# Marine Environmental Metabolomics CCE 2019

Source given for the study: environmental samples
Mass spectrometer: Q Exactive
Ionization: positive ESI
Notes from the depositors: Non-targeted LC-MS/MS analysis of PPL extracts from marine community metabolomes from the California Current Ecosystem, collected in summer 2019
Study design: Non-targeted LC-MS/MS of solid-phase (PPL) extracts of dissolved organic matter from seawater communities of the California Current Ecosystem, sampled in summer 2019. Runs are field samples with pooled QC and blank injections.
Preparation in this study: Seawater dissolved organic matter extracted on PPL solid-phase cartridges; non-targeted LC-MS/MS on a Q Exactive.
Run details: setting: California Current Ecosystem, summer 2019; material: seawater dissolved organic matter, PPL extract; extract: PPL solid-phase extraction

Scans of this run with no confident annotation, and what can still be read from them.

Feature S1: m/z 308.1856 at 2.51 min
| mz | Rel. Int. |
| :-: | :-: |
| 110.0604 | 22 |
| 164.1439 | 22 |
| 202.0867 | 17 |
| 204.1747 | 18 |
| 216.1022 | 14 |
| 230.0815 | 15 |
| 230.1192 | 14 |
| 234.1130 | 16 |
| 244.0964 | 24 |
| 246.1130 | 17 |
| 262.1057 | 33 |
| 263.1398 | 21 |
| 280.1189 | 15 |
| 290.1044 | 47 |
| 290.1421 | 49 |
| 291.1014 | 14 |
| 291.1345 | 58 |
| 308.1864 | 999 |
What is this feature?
Ion formula probably C17H26NO4+. This scan alone may not settle the call.

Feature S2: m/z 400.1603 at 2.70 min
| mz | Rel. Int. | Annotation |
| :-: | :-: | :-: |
| 111.0442 | 182 | C6H7O2+ |
| 229.0868 | 204 |  |
| 255.1010 | 260 |  |
| 257.1161 | 180 |  |
| 273.1124 | 288 | C16H17O4+ |
| 301.1069 | 468 |  |
| 319.0808 | 325 |  |
| 319.1178 | 591 | C17H19O6+ (loss of CH7NO3) |
| 329.1021 | 280 |  |
| 337.0927 | 272 | C16H17O8+ (loss of C2H9NO) |
| 337.1268 | 310 |  |
| 347.0758 | 256 |  |
| 347.1129 | 690 | C18H19O7+ (loss of 2 H2O + NH3) |
| 365.0861 | 525 |  |
| 365.1242 | 999 | C18H21O8+ (loss of H2O + NH3) |
| 383.0970 | 241 |  |
| 383.1376 | 574 |  |
| 400.1660 | 229 | C18H26NO9+ precursor |
What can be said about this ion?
C18H26NO9+; most likely C18H22O9 as [M+NH4]+. No structure assigned. This scan alone may not settle the call. Estimated probability 0.91.

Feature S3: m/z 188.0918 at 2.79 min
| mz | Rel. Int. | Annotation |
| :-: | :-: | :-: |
| 82.0293 | 57 | C4H4NO+ |
| 84.0450 | 22 |  |
| 86.0606 | 190 | C4H8NO+ |
| 96.0449 | 155 | C5H6NO+ (loss of C3H8O3) |
| 98.0605 | 36 |  |
| 100.0397 | 48 | C4H6NO2+ (loss of C4H8O2) |
| 114.0553 | 459 | C5H8NO2+ (loss of C3H6O2) |
| 128.0708 | 999 | C6H10NO2+ (loss of C2H4O2) |
| 129.0547 | 36 |  |
| 142.0500 | 65 | C6H8NO3+ (loss of C2H6O) |
| 142.0863 | 184 | C7H12NO2+ (loss of CH2O2) |
| 146.0812 | 858 | C6H12NO3+ (loss of C2H2O) |
| 156.0656 | 362 | C7H10NO3+ (loss of CH4O) |
| 170.0814 | 49 | C8H12NO3+ (loss of H2O) |
| 188.0919 | 102 | C8H14NO4+ precursor |
What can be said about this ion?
C8H14NO4+; most likely C8H13NO4 as [M+H]+. No structure assigned. This scan alone may not settle the call. Estimated probability 0.83.
Structure candidates for C8H13NO4 [M+H]+, most likely first: methyl (2S,4R)-1-acetyl-4-hydroxypyrrolidine-2-carboxylate, COC(=O)C1CC(O)CN1C(C)=O 8%; methyl (Z)-2-acetamido-4-methoxybut-2-enoate, COCC=C(NC(C)=O)C(=O)OC 6%; not listed 86%

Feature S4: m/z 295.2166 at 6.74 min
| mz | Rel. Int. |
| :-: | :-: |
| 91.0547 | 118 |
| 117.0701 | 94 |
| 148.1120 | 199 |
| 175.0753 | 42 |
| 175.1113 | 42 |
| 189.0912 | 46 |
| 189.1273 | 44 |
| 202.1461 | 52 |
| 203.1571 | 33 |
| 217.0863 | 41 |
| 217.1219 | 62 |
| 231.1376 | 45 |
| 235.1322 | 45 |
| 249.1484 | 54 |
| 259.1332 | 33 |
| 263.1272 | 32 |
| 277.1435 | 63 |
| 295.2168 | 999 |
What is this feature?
Composition C20H27N2+; not identified further. This scan alone may not settle the call.

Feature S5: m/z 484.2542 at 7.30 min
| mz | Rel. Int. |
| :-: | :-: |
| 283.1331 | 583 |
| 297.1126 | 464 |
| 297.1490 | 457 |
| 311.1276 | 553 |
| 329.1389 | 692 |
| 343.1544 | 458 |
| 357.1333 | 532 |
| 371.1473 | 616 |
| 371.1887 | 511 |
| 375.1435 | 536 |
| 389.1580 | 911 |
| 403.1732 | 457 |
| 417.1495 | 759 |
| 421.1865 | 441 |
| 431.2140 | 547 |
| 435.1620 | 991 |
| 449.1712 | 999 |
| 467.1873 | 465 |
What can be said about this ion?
Composition C24H38NO9+; not identified further. This scan alone may not settle the call. Much of the strong signal is not assigned to this ion.

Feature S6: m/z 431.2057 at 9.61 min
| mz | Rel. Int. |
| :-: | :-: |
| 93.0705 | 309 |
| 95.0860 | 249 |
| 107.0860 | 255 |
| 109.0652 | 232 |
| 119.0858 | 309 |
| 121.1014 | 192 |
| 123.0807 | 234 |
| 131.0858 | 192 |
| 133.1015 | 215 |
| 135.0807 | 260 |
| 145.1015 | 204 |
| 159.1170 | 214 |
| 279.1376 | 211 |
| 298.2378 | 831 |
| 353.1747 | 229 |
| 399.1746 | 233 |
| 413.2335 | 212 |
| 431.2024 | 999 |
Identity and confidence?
Low-mass fragments fit 159.1170 C12H15+, 145.1015 C11H13+, 135.0807 C9H11O+, 133.1015 C10H13+, 131.0858 C10H11+, 123.0807 C8H11O+, 121.1014 C9H13+, 119.0858 C9H11+, 109.0652 C7H9O+, 107.0860 C8H11+, 95.0860 C7H11+, 93.0705 C7H9+.

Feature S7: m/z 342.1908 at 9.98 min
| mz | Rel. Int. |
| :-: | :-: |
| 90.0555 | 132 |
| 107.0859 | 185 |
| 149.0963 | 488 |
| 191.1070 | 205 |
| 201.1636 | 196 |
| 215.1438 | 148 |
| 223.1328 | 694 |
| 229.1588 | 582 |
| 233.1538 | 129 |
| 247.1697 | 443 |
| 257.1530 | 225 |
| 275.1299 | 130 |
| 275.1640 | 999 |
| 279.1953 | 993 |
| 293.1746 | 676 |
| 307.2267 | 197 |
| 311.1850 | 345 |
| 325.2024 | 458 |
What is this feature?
Ion formula probably C17H28NO6+.

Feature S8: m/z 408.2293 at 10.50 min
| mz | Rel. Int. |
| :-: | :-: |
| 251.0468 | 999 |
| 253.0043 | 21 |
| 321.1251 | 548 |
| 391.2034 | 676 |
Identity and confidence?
C22H35NO4P+; most likely C22H31O4P as [M+NH4]+. No structure assigned.

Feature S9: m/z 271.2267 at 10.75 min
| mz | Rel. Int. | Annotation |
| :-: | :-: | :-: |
| 81.0704 | 805 | C6H9+ |
| 85.0289 | 675 | C4H5O2+ |
| 85.1018 | 670 | C6H13+ |
| 95.0860 | 828 | C7H11+ |
| 109.1016 | 763 | C8H13+ |
| 113.0963 | 742 | C7H13O+ |
| 123.1168 | 412 | C9H15+ |
| 125.0598 | 653 | C7H9O2+ |
| 133.1013 | 747 | C10H13+ |
| 145.1017 | 410 | C11H13+ |
| 173.1324 | 545 | C13H17+ (loss of C3H14O3) |
| 187.1484 | 513 | C14H19+ (loss of C2H12O3) |
| 203.1791 | 506 |  |
| 211.1481 | 738 |  |
| 215.1075 | 425 |  |
| 215.1427 | 999 |  |
| 229.1585 | 507 |  |
| 257.2110 | 831 |  |
Annotation?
Ion formula probably C16H31O3+. Estimated probability 0.57.

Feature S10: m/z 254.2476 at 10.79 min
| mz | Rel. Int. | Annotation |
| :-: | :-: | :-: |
| 81.0705 | 163 | C6H9+ |
| 83.0861 | 345 | C6H11+ |
| 95.0860 | 238 | C7H11+ |
| 97.0653 | 149 | C6H9O+ |
| 97.1017 | 328 | C7H13+ |
| 100.0761 | 123 | C5H10NO+ |
| 107.0860 | 163 | C8H11+ |
| 109.1015 | 165 | C8H13+ |
| 111.0808 | 119 | C7H11O+ |
| 111.1172 | 105 | C8H15+ |
| 114.0916 | 146 | C6H12NO+ |
| 121.1015 | 201 | C9H13+ |
| 123.1171 | 101 | C9H15+ |
| 135.1169 | 194 | C10H15+ |
| 149.1323 | 170 |  |
| 219.2109 | 332 | C16H27+ (loss of H2O + NH3) |
| 237.2212 | 256 |  |
| 254.2478 | 999 | C16H32NO+ precursor |
Best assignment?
C16H32NO+; most likely C16H31NO as [M+H]+. No structure assigned. Class: Fatty Acyls. Estimated probability 0.73.

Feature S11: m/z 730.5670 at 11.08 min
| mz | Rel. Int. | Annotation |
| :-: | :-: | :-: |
| 81.0705 | 71 | C6H9+ |
| 101.0965 | 84 | C6H13O+ |
| 115.1121 | 547 | C7H15O+ |
| 117.0913 | 411 | C6H13O2+ |
| 121.1254 | 46 |  |
| 173.1538 | 999 | C10H21O2+ |
| 175.1329 | 47 | C9H19O3+ |
| 188.0873 | 46 |  |
| 548.2052 | 47 |  |
| 730.5596 | 98 |  |
What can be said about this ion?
C37H80NO12+; most likely C37H76O12 as [M+NH4]+. No structure assigned. Class: Organooxygen compounds. Estimated probability 0.90.
Structure candidates for C37H76O12 [M+NH4]+, most likely first: CCCCOCC(C)OCC(C)OCC(C)OCC(C)OCC(C)OCC(C)OCC(C)OCC(C)OCC(C)OCC(C)OCC(C)O 38%; CCCCOC(C)COC(C)COC(C)COC(C)COC(C)COC(C)COC(C)COC(C)COC(C)COC(C)COC(C)CO 13%; CCCCOCCCOCCCOCCCOCCCOCCCOCCCOCCCOCCCOCCCOCCCOCCCO 3%; not listed 46%

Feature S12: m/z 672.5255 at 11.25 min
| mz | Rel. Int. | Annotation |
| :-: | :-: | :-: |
| 83.0860 | 54 | C6H11+ |
| 85.1019 | 160 | C6H13+ |
| 87.0446 | 61 | C4H7O2+ |
| 89.0603 | 999 | C4H9O2+ |
| 91.9481 | 22 |  |
| 97.1015 | 59 | C7H13+ |
| 99.1172 | 22 |  |
| 117.0917 | 74 | C6H13O2+ |
| 119.0860 | 27 |  |
| 121.1013 | 23 |  |
| 131.0704 | 22 |  |
| 133.0860 | 530 | C6H13O3+ |
| 176.0438 | 23 |  |
| 177.1125 | 104 | C8H17O4+ |
| 268.1309 | 24 |  |
| 366.8214 | 26 |  |
| 509.0779 | 29 |  |
| 655.5012 | 36 |  |
What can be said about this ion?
[M+NH4]+ of C34H70O11; a weak lead is CCCCCCCCCCCCCCOCCOCCOCCOCCOCCOCCOCCOCCOCCOCCO or something close to it. Class: Organooxygen compounds. Estimated probability 0.57.
Structure candidates for C34H70O11 [M+NH4]+, most likely first: CCCCCCCCCCCCCCOCCOCCOCCOCCOCCOCCOCCOCCOCCOCCO 57%; not listed 43%

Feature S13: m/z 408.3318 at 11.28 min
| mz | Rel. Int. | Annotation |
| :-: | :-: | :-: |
| 85.1018 | 154 | C6H13+ |
| 89.0602 | 999 |  |
| 97.1017 | 24 |  |
| 102.0554 | 48 |  |
| 107.0707 | 70 | C4H11O3+ |
| 117.0550 | 59 | C5H9O3+ |
| 133.0860 | 432 |  |
| 151.0965 | 70 | C6H15O4+ |
| 177.1123 | 86 |  |
| 195.1228 | 573 | C8H19O5+ |
| 257.2477 | 40 |  |
| 391.3416 | 106 |  |
Identity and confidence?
[M+NH4]+ of C21H42O6; a weak lead is 2-[2-[2-(2-dodecoxyethoxy)ethoxy]ethoxy]ethyl formate, CCCCCCCCCCCCOCCOCCOCCOCCOC=O or something close to it. Class: Carboxylic acids and derivatives. Estimated probability 0.55.
Structure candidates for C21H42O6 [M+NH4]+, most likely first: 2-[2-[2-(2-dodecoxyethoxy)ethoxy]ethoxy]ethyl formate, CCCCCCCCCCCCOCCOCCOCCOCCOC=O 55%; not listed 45%

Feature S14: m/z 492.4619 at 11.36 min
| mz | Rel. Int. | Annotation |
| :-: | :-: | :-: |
| 81.0706 | 64 | C6H9+ |
| 83.0861 | 107 | C6H11+ |
| 85.1018 | 999 | C6H13+ |
| 97.1018 | 164 | C7H13+ |
| 99.1172 | 109 | C7H15+ |
| 109.1015 | 41 | C8H13+ |
| 111.1169 | 100 | C8H15+ |
| 113.1326 | 59 | C8H17+ |
| 117.0912 | 320 | C6H13O2+ |
| 125.1324 | 33 |  |
| 127.1481 | 51 | C9H19+ |
| 175.1333 | 31 |  |
| 225.2574 | 44 |  |
| 241.2515 | 30 |  |
| 283.2985 | 136 |  |
| 341.3421 | 122 |  |
| 411.3086 | 73 |  |
| 475.4349 | 107 |  |
What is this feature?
[M+NH4]+ of C28H58O5; a weak lead is CCCCCCCCCCCCCCCCOCC(C)OCC(C)OCC(C)OCC(C)O or something close to it. Class: Organooxygen compounds. Estimated probability 0.63.
Structure candidates for C28H58O5 [M+NH4]+, most likely first: CCCCCCCCCCCCCCCCOCC(C)OCC(C)OCC(C)OCC(C)O 63%; 2-[2-[2-(2-hexadecoxypropoxy)propoxy]propoxy]propan-1-ol, CCCCCCCCCCCCCCCCOC(C)COC(C)COC(C)COC(C)CO 7%; not listed 30%

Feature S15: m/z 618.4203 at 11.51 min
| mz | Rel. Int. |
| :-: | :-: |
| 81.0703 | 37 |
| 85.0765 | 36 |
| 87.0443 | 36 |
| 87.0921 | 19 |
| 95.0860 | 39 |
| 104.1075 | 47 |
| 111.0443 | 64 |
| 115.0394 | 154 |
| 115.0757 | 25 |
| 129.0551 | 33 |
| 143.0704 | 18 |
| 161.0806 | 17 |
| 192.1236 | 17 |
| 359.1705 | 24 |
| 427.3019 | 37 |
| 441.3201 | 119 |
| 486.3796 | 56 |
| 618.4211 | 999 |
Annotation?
Mass differences fit C5H8O4 to 486.3796. Low-mass fragments fit 143.0704 C7H11O3+, 129.0551 C6H9O3+, 115.0757 C6H11O2+, 115.0394 C5H7O3+, 111.0443 C6H7O2+, 104.1075 C5H14NO+, 95.0860 C7H11+, 87.0921 C4H11N2+, 87.0443 C4H7O2+, 85.0765 C4H9N2+, 81.0703 C6H9+. Often a marker: 104.1075 (choline); isomers are possible.

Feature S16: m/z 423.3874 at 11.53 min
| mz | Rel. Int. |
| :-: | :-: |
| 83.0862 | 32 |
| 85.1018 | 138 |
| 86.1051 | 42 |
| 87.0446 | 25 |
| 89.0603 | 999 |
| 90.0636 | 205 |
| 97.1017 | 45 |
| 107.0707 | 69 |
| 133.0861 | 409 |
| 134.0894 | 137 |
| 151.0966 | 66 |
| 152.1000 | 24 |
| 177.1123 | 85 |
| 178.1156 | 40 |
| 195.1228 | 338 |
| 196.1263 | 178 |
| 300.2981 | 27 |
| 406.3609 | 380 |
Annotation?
C23H52NO5+; most likely C23H48O5 as [M+NH4]+. No structure assigned. What was isolated is the M+1 isotope of that ion. Estimated probability 0.84.

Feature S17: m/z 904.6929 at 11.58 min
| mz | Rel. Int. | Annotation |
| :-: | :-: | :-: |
| 81.0708 | 40 |  |
| 101.0967 | 50 | C6H13O+ |
| 115.1120 | 467 | C7H15O+ |
| 117.0913 | 399 | C6H13O2+ |
| 170.1714 | 42 |  |
| 173.1538 | 999 | C10H21O2+ |
| 175.1334 | 65 | C9H19O3+ |
| 203.2424 | 45 |  |
| 231.1954 | 90 | C13H27O3+ |
| 233.1743 | 70 |  |
| 266.2697 | 43 |  |
| 411.3294 | 46 |  |
What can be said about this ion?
Ion formula probably C46H98NO15+. Estimated probability 0.66.
Structure candidates for C46H94O15 [M+NH4]+, most likely first: CCCCOCC(C)OCC(C)OCC(C)OCC(C)OCC(C)OCC(C)OCC(C)OCC(C)OCC(C)OCC(C)OCC(C)OCC(C)OCC(C)OCC(C)O 43%; CCCCOC(C)COC(C)COC(C)COC(C)COC(C)COC(C)COC(C)COC(C)COC(C)COC(C)COC(C)COC(C)COC(C)COC(C)CO 9%; not listed 48%

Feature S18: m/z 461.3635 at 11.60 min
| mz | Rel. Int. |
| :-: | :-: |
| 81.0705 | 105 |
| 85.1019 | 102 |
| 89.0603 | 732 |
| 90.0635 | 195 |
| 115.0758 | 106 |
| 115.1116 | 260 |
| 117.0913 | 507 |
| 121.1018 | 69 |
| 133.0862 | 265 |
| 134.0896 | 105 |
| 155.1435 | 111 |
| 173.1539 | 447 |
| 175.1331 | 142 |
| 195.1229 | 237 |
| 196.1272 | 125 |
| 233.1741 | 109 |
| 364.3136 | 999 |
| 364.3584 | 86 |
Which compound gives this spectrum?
Low-mass fragments fit 173.1539 C10H21O2+, 155.1435 C10H19O+, 133.0862 C6H13O3+, 121.1018 C9H13+, 117.0913 C6H13O2+, 115.0758 C6H11O2+, 89.0603 C4H9O2+, 85.1019 C6H13+, 81.0705 C6H9+. Often a marker: 133.0862 (polyethylene glycol unit), 89.0603 (polyethylene glycol unit); isomers are possible.

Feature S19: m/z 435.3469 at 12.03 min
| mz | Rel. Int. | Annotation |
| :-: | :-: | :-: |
| 81.0706 | 380 | C6H9+ |
| 83.0862 | 179 | C6H11+ |
| 95.0861 | 344 | C7H11+ |
| 107.0860 | 244 | C8H11+ |
| 109.1015 | 242 | C8H13+ |
| 123.1171 | 186 | C9H15+ |
| 133.1014 | 166 | C10H13+ |
| 135.1171 | 162 | C10H15+ |
| 145.1015 | 178 | C11H13+ |
| 157.0862 | 171 | C8H13O3+ |
| 299.2735 | 190 | C22H35+ |
| 301.2893 | 332 | C22H37+ |
| 305.2831 | 213 |  |
| 325.2904 | 283 | C24H37+ |
| 355.2819 | 836 |  |
| 399.3258 | 999 |  |
| 403.3222 | 239 | C26H43O3+ (loss of CH4O) |
| 417.3346 | 270 |  |
Best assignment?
Composition C27H47O4+; not identified further. Estimated probability 1.00.

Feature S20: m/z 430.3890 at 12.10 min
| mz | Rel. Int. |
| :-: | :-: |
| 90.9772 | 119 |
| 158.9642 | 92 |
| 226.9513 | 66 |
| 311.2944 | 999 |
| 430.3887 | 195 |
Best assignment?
Composition C25H52NO4+; not identified further. This scan alone may not settle the call.
